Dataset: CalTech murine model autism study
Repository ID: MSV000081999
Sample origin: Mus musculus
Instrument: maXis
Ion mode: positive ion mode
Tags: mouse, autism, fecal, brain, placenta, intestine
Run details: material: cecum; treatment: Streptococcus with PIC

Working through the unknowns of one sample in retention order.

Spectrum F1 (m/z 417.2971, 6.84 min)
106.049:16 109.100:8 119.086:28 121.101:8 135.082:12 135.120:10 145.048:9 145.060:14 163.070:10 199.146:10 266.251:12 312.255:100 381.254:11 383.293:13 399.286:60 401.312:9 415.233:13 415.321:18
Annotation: C21H41N2O6+; most likely C21H40N2O6 as [M+H]+. No structure assigned. Likely class: Carboxylic acids and derivatives. A better scan would help confirm this. (p = 0.89).
Structure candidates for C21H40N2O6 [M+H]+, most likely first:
- 0.16 CCCCCCCCCCCCCC(O)CC(=O)NCC(=O)NC(CO)C(=O)O (in silico)
- 0.03 CC(C)CCCCCCCCCCC(O)CC(=O)NCC(=O)NC(CO)C(=O)O (in silico)
- 0.81 something else
Annotated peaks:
- 106.049 C3H8NO3+
- 119.086 C9H11+
- 121.101 C9H13+
- 135.082 C9H11O+
- 145.060 C5H9N2O3+
- 163.070 C5H11N2O4+
- 312.255 C18H34NO3+
- 399.286 C21H39N2O5+ loss of H2O

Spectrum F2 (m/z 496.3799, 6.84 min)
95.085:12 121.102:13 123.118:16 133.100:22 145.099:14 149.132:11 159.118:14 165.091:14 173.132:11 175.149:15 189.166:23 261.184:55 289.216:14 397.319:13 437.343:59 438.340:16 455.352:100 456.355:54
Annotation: Tentative composition C32H50NO3+. Another ion of the same compound would help confirm this. (p = 0.56).
Annotated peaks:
- 95.085 C7H11+
- 121.102 C9H13+
- 123.118 C9H15+
- 133.100 C10H13+
- 149.132 C11H17+
- 165.091 C10H13O2+
- 173.132 C13H17+
- 175.149 C13H19+
- 261.184 C17H25O2+
- 289.216 C19H29O2+
- 437.343 C30H45O2+ loss of C2H5NO
- 438.340 C29H44NO2+ loss of C3H6O
- 455.352 C30H47O3+ loss of C2H3N

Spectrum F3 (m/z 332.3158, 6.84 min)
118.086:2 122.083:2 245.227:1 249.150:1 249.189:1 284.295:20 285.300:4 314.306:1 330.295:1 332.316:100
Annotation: C19H42NO3+; most likely C19H41NO3 as [M+H]+. No structure assigned. (p = 0.79).
Structure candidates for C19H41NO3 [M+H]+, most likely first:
- 0.20 CCCCCCCCCCCCCCC[N+]([O-])(CCO)CCO (in silico)
- 0.80 something else
Annotated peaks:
- 118.086 C5H12NO2+
- 284.295 C18H38NO+ loss of CH4O2
- 314.306 C19H40NO2+ loss of H2O
- 332.316 precursor

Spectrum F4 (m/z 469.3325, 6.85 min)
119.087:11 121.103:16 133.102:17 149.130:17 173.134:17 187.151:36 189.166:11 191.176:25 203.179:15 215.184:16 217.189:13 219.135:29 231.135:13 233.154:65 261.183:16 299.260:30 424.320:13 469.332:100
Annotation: Tentative composition C30H45O4+.

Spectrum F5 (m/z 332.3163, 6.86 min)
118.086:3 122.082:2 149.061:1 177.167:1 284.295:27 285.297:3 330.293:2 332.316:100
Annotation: C19H42NO3+; most likely C19H41NO3 as [M+H]+. No structure assigned. (p = 0.78).
Structure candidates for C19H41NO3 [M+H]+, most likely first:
- 0.20 CCCCCCCCCCCCCCC[N+]([O-])(CCO)CCO (in silico)
- 0.80 something else
Annotated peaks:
- 118.086 C5H12NO2+
- 122.082 C4H12NO3+
- 284.295 C18H38NO+ loss of CH4O2
- 332.316 precursor

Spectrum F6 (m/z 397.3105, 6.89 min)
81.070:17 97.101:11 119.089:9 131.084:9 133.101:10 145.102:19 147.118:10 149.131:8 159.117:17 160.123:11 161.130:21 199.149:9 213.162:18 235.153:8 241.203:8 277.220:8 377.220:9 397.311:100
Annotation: Tentative composition C27H41O2+.

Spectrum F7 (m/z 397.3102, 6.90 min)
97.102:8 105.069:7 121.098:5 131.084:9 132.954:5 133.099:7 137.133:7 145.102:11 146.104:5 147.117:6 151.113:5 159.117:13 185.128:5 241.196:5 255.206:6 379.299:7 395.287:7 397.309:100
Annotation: Composition C27H41O2+; not identified further.

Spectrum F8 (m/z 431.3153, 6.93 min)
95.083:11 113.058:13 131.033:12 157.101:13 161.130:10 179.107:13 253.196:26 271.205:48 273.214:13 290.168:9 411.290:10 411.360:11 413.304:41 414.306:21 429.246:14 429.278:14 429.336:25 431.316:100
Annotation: Composition C27H43O4+; not identified further.

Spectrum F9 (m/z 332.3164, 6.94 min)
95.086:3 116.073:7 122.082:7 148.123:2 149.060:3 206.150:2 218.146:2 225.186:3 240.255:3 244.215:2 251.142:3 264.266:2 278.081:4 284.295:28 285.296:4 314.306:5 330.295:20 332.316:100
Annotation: Tentative composition C19H42NO3+.

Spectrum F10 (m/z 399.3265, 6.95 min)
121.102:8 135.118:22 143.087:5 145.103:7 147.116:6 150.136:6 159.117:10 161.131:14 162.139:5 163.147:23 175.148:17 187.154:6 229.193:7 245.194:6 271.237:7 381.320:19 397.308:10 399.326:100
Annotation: Composition C27H43O2+; not identified further.

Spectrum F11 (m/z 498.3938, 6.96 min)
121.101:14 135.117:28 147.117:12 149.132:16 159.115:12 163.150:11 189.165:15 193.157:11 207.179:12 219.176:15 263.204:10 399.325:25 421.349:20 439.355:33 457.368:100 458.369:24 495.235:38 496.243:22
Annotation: Tentative composition C32H52NO3+. (p = 0.78).
Annotated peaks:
- 121.101 C9H13+
- 135.117 C10H15+
- 147.117 C11H15+
- 149.132 C11H17+
- 189.165 C14H21+
- 219.176 C15H23O+
- 399.325 C27H43O2+ loss of C5H9NO
- 421.349 C30H45O+ loss of C2H7NO2
- 439.355 C30H47O2+ loss of C2H5NO
- 457.368 C30H49O3+ loss of C2H3N

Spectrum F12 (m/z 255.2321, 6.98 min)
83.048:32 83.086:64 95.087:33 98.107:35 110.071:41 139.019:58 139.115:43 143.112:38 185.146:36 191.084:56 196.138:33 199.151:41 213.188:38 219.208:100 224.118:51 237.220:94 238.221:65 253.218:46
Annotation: Composition C16H31O2+; not identified further.

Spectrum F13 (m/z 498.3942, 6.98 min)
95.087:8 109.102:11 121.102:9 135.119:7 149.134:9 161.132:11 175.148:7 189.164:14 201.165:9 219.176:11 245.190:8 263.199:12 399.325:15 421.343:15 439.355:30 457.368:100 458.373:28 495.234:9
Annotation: Candidate ion formulas, none certain: C32H52NO3+ (75% of fragment height). Assuming C32H52NO3+: fragment formulas: 457.368 C30H49O3+, 439.355 C30H47O2+, 399.325 C27H43O2+, 263.199 C17H27O2+, 245.190 C17H25O+, 201.165 C15H21+, 189.164 C14H21+, 175.148 C13H19+, 161.132 C12H17+, 121.102 C9H13+, 109.102 C8H13+. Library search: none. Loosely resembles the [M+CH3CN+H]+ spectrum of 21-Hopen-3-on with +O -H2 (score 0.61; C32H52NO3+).

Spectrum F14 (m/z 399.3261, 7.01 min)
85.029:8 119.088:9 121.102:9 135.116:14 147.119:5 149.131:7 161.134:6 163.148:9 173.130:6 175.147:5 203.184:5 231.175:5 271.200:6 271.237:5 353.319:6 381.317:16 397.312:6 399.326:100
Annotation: Composition C27H43O2+; not identified further.

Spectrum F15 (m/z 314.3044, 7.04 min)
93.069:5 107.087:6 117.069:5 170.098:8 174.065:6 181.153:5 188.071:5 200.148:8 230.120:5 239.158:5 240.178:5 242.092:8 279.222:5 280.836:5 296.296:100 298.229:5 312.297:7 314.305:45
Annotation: C19H40NO2+; most likely C19H39NO2 as [M+H]+. No structure assigned. (p = 0.83).
Annotated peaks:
- 107.087 C8H11+
- 296.296 C19H38NO+ loss of H2O
- 314.305 precursor

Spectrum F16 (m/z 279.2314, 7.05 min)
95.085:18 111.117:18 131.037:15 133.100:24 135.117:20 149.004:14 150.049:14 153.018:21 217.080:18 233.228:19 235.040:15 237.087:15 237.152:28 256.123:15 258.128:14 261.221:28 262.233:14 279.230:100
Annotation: Composition C18H31O2+; not identified further. Much of the strong signal is not assigned to this ion.

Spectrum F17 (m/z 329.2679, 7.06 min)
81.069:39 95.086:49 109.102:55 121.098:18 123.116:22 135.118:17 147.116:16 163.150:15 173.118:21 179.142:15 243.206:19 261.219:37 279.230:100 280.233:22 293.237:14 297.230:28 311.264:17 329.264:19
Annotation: C19H37O4+; most likely C19H36O4 as [M+H]+. No structure assigned. (p = 0.81).
Annotated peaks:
- 81.069 C6H9+
- 95.086 C7H11+
- 109.102 C8H13+
- 123.116 C9H15+
- 135.118 C10H15+
- 147.116 C11H15+
- 163.150 C12H19+
- 173.118 C9H17O3+
- 279.230 C18H31O2+ loss of CH6O2

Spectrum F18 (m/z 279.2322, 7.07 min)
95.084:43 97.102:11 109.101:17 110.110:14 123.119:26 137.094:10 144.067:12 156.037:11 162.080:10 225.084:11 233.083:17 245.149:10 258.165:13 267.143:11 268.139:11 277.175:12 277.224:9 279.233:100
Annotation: Tentative composition C18H31O2+. Much of the strong signal is not assigned to this ion.

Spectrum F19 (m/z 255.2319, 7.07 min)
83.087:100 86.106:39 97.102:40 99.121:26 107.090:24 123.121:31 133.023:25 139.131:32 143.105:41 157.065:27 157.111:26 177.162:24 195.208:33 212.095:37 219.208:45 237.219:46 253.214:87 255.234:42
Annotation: Composition C16H31O2+; not identified further.

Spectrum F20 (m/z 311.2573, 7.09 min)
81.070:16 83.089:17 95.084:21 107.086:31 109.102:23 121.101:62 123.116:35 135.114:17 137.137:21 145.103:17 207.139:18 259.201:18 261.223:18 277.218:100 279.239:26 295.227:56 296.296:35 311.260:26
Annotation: Tentative composition C19H35O3+. (p = 0.87).
Structure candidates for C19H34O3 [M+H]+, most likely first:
- 0.10 S-Methoprene, COC(C)(C)CCCC(C)CC=CC(C)=CC(=O)OC(C)C
- 0.90 something else
Annotated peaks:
- 81.070 C6H9+
- 95.084 C7H11+
- 107.086 C8H11+
- 109.102 C8H13+
- 121.101 C9H13+
- 123.116 C9H15+
- 261.223 C18H29O+ loss of CH6O2
- 277.218 C18H29O2+ loss of CH6O
- 295.227 C18H31O3+ loss of CH4
- 311.260 precursor

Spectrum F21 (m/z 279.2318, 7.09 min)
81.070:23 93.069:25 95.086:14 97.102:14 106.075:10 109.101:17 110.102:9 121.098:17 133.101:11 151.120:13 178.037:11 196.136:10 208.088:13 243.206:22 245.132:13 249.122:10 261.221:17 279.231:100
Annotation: Composition C18H31O2+; not identified further.

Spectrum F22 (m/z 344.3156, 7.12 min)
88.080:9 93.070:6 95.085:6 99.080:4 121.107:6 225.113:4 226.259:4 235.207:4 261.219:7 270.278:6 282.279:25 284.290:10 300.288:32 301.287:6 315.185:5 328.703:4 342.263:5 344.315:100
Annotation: Composition C20H42NO3+; not identified further.

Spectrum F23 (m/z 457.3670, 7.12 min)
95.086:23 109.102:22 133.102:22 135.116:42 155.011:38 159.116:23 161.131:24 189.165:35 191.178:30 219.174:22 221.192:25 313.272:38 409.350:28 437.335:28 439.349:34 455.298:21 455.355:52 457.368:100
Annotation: C30H49O3+; most likely C30H48O3 as [M+H]+. No structure assigned.

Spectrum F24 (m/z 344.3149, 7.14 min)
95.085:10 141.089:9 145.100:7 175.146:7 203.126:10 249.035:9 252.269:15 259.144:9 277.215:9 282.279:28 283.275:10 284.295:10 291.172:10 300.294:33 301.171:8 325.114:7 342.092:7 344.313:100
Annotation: Neutral losses: C2H4O2 to 284.295. No confident formula. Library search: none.

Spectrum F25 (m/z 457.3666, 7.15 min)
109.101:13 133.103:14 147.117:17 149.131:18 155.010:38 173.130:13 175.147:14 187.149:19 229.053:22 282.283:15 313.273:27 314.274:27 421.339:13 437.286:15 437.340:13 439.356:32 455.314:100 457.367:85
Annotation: Composition C30H49O3+; not identified further.
